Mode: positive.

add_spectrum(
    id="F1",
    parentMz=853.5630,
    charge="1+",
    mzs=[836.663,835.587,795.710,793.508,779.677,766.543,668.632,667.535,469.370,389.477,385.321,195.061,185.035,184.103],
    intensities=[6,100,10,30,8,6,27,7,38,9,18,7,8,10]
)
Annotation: Tentative composition C46H82N2O10P+. RT 39.3 min.
Peak formulas, by exact mass: 793.508 C43H74N2O9P+ (loss of C3H8O); 668.632 C45H82NO2+; 195.061 C5H11N2O6+; 185.035 C8H10O3P+

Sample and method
Source: Mus musculus
Sample: method: LC-MS/MS lipidomics, HSS T3 column, Velos Orbitrap, positive mode; material: lung; strain: C57BL/6J
Study: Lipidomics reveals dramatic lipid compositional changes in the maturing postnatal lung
Keywords: lipidomics, metabolomics, lung, development, proteomics
